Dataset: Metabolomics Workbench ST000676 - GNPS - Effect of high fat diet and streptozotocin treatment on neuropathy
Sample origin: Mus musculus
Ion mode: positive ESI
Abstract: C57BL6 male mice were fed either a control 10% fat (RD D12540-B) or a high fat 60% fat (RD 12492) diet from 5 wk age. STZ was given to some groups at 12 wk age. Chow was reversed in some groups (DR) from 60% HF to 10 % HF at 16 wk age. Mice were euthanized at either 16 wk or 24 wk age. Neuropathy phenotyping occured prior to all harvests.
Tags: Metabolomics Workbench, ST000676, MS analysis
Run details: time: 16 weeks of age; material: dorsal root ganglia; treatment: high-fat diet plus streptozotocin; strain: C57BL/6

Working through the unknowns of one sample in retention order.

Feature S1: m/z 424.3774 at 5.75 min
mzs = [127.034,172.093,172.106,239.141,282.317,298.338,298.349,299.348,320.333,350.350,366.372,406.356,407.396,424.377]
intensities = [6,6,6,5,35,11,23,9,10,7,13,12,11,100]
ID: Ion formula probably C26H50NO3+. Estimated probability 0.56.
Peak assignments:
  282.317: C19H40N+
  298.349: C20H44N+
  320.333: C22H42N+
  366.372: C24H48NO+
  424.377: C26H50NO3+ precursor

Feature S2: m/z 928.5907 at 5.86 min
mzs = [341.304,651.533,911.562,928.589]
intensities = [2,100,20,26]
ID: A weak lead: PI 40:6, C49H83O13P, [M+NH4]+. Estimated probability 0.58.
Peak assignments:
  911.562: C49H84O13P+
  928.589: C49H87NO13P+ precursor

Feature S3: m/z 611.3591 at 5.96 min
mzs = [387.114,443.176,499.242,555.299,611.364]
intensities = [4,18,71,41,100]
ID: Ion formula probably C40H52O3P+. Estimated probability 0.66.
Peak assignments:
  387.114: C24H20O3P+
  443.176: C28H28O3P+
  499.242: C32H36O3P+
  555.299: C36H44O3P+
  611.364: C40H52O3P+ precursor
Ranked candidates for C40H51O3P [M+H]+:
  CC(C)(C)c1ccc(OP(Oc2ccc(-c3ccccc3)cc2)Oc2ccc(C(C)(C)C)cc2C(C)(C)C)c(C(C)(C)C)c1 (in silico): 0.10
  none of these: 0.90

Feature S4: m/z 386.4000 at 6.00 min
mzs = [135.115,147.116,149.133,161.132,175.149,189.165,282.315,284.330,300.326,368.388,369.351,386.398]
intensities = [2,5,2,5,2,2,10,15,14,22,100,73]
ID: Ion formula C24H52NO2+; adduct and structure open.

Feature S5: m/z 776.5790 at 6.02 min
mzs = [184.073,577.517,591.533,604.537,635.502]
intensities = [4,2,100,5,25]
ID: Ion formula probably C42H83NO9P+. A better scan would help confirm this. Estimated probability 0.72.
Peak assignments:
  591.533: C38H71O4+
  635.502: C35H72O7P+

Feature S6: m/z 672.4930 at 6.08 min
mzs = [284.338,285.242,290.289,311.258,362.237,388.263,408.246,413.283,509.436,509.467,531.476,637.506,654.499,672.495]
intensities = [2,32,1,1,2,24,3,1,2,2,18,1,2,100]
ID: A weak lead: PE O-32:3, C37H70NO7P, [M+H]+. Estimated probability 0.65.
Peak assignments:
  285.242: C17H33O3+
  388.263: C20H39NO4P+
  413.283: C23H42O4P+
  531.476: C35H63O3+
  672.495: C37H71NO7P+ precursor

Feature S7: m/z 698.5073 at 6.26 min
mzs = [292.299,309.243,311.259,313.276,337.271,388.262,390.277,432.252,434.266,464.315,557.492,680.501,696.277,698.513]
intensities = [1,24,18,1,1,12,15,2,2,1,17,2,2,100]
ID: A weak lead: PE O-34:4, C39H72NO7P, [M+H]+. Estimated probability 0.51.
Peak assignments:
  292.299: C20H38N+
  309.243: C19H33O3+
  311.259: C19H35O3+
  388.262: C20H39NO4P+
  390.277: C20H41NO4P+
  432.252: C21H39NO6P+
  434.266: C21H41NO6P+
  557.492: C37H65O3+
  680.501: C39H71NO6P+
  698.513: C39H73NO7P+ precursor

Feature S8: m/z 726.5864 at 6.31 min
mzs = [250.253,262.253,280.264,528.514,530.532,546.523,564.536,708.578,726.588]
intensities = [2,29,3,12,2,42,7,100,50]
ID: A weak lead: HexCer 36:2;O2, C42H79NO8, [M+H]+. Estimated probability 0.63.
Peak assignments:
  262.253: C18H32N+
  528.514: C36H66NO+
  546.523: C36H68NO2+
  564.536: C36H70NO3+
  708.578: C42H78NO7+
  726.588: C42H80NO8+ precursor

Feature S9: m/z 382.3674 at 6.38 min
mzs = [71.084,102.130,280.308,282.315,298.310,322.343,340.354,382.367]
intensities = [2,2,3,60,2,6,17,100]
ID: Tentative formulas, best first: C24H48NO2+, score 0.45. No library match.

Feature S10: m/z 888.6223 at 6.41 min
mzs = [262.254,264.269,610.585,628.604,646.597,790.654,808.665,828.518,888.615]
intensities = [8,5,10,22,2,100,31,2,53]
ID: Formula: undetermined. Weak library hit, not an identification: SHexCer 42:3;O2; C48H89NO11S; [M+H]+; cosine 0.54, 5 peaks.

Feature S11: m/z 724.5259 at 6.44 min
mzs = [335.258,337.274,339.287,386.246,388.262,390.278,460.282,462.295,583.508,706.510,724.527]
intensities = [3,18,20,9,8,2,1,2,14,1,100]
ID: Ion formula C41H75NO7P+; adduct and structure open. Estimated probability 1.00.
Peak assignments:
  335.258: C21H35O3+
  337.274: C21H37O3+
  386.246: C20H37NO4P+
  460.282: C23H43NO6P+
  583.508: C39H67O3+
  724.527: C41H75NO7P+ precursor

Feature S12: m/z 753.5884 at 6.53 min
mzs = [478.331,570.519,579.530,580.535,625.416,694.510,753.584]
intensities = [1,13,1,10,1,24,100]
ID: Ion formula probably C41H83N2NaO6P+.

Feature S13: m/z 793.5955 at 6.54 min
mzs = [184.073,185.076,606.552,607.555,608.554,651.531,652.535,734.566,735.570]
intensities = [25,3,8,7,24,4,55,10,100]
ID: A weak lead: PC O-38:6, C46H82NO7P, [M+H]+. The selected precursor is its M+1 isotope peak. Estimated probability 0.58.

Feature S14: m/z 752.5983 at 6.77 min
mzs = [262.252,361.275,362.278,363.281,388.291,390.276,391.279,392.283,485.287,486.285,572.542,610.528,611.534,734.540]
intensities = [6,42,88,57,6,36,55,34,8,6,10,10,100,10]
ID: Probably HexCer 36:0;O2, C42H83NO8, as [M+Na]+. A better scan would help confirm this. Estimated probability 0.72.
Peak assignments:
  361.275: C23H37O3+
  392.283: C23H38NO4+
  572.542: C36H71NNaO2+

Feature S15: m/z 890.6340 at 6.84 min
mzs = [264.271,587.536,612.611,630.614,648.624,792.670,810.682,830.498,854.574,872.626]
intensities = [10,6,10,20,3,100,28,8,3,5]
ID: A weak lead: SHexCer 42:2;O2, C48H91NO11S, [M+H]+. Estimated probability 0.64.
Peak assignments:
  264.271: C18H34N+
  792.670: C48H90NO7+
  810.682: C48H92NO8+
  872.626: C48H90NO10S+

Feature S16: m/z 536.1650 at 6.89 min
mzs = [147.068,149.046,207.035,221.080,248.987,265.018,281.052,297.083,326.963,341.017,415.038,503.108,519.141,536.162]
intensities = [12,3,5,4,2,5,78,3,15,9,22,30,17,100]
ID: Likely siloxane background ion. Estimated probability 0.95.

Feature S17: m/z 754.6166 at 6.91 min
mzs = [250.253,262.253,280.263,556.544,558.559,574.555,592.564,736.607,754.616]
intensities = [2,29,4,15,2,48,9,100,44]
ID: A weak lead: HexCer 38:2;O2, C44H83NO8, [M+H]+. Estimated probability 0.65.
Peak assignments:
  262.253: C18H32N+
  556.544: C38H70NO+
  574.555: C38H72NO2+
  592.564: C38H74NO3+
  736.607: C44H82NO7+
  754.616: C44H84NO8+ precursor

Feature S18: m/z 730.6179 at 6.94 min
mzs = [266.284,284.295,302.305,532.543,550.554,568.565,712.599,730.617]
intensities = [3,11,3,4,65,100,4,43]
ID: Probably HexCer 36:0;O2, C42H83NO8, as [M+H]+. Estimated probability 0.81.
Peak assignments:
  284.295: C18H38NO+
  532.543: C36H70NO+
  550.554: C36H72NO2+
  568.565: C36H74NO3+
  730.617: C42H84NO8+ precursor

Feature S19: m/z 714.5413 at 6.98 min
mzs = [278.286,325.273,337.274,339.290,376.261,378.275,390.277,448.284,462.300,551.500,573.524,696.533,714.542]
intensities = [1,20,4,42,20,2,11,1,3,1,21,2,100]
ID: Ion formula probably C40H77NO7P+.
Peak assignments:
  325.273: C20H37O3+
  337.274: C21H37O3+
  339.290: C21H39O3+
  376.261: C19H39NO4P+
  378.275: C19H41NO4P+
  390.277: C20H41NO4P+
  462.300: C23H45NO6P+
  573.524: C38H69O3+
  696.533: C40H75NO6P+
  714.542: C40H77NO7P+ precursor

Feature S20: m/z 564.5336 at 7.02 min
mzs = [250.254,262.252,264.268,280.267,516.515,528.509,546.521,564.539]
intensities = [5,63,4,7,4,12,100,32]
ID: A weak lead: Cer 36:2;O2, C36H69NO3, [M+H]+. Estimated probability 0.58.
Peak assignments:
  250.254: C17H32N+
  262.252: C18H32N+
  264.268: C18H34N+
  546.521: C36H68NO2+
  564.539: C36H70NO3+ precursor

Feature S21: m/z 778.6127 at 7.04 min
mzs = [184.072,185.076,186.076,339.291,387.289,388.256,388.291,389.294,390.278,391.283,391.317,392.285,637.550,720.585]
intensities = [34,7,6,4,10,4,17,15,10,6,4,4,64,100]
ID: Ion formula probably C44H86NNaO6P+. This ion alone may not settle the call. Estimated probability 0.54.
Peak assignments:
  339.291: C21H39O3+
  391.317: C23H44NaO3+

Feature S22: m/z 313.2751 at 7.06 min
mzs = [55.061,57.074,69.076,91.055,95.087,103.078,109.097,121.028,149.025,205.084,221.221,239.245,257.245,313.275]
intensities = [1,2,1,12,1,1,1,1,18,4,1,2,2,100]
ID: Ion formula C19H37O3+; adduct and structure open. May be an in-source fragment.

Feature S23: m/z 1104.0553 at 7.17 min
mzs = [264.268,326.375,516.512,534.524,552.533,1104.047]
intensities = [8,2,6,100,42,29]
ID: Ion formula probably C70H139N2O6+. Much of the strong signal is not assigned to this ion.

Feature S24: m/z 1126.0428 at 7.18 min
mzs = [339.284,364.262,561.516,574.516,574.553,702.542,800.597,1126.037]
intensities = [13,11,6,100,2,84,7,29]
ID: Ion formula probably C70H138N2NaO6+. This ion alone may not settle the call. Much of the strong signal is not assigned to this ion.

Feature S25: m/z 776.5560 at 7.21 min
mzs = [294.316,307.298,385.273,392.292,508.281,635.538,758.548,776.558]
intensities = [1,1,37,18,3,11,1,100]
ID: A weak lead: PE O-40:7, C45H78NO7P, [M+H]+. Estimated probability 0.51.
Peak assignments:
  392.292: C20H43NO4P+
  508.281: C27H43NO6P+
  758.548: C45H77NO6P+
  776.558: C45H79NO7P+ precursor

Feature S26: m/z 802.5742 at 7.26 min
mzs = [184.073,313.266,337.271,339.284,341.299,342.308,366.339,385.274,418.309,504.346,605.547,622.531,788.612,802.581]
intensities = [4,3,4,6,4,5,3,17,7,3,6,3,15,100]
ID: Ion formula probably C47H81NO7P+. Estimated probability 0.52.
Peak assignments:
  184.073: C5H15NO4P+
  366.339: C23H44NO2+
  504.346: C26H51NO6P+
  622.531: C38H73NO3P+
  802.581: C47H81NO7P+ precursor

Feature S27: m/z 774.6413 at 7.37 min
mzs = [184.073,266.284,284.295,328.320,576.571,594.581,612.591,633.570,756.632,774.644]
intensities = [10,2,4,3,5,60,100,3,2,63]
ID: Probably HexCer 38:0;O3, C44H87NO9, as [M+H]+. Estimated probability 0.74.
Peak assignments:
  184.073: C9H12O4+•
  576.571: C38H74NO2+
  594.581: C38H76NO3+
  612.591: C38H78NO4+
  774.644: C44H88NO9+ precursor

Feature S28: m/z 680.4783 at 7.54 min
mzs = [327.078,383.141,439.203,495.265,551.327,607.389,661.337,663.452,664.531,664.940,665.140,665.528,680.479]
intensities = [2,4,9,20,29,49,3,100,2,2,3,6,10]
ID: Tentatively Tris(2,4-di-tert-butylphenyl)phosphate, CC(C)(C)c1ccc(OP(=O)(Oc2ccc(C(C)(C)C)cc2C(C)(C)C)Oc2ccc(C(C)(C)C)cc2C(C)(C)C)c(C(C)(C)C)c1 (C42H63O4P, [M+NH4]+). Estimated probability 0.61.
Peak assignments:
  383.141: C22H24O4P+
  439.203: C26H32O4P+
  495.265: C30H40O4P+
  551.327: C34H48O4P+
  607.389: C38H56O4P+
  663.452: C42H64O4P+
  680.479: C42H67NO4P+ precursor
Ranked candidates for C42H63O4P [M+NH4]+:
  Tris(2,4-di-tert-butylphenyl)phosphate, CC(C)(C)c1ccc(OP(=O)(Oc2ccc(C(C)(C)C)cc2C(C)(C)C)Oc2ccc(C(C)(C)C)cc2C(C)(C)C)c(C(C)(C)C)c1: 0.61
  tris(3,5-ditert-butylphenyl) phosphate, CC(C)(C)c1cc(OP(=O)(Oc2cc(C(C)(C)C)cc(C(C)(C)C)c2)Oc2cc(C(C)(C)C)cc(C(C)(C)C)c2)cc(C(C)(C)C)c1: 0.04
  none of these: 0.35

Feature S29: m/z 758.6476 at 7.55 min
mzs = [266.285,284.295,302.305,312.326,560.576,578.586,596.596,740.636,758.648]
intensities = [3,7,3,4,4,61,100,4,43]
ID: Probably HexCer 38:0;O2, C44H87NO8, as [M+H]+. Estimated probability 0.85.
Peak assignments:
  284.295: C18H38NO+
  578.586: C38H76NO2+
  596.596: C38H78NO3+
  758.648: C44H88NO8+ precursor
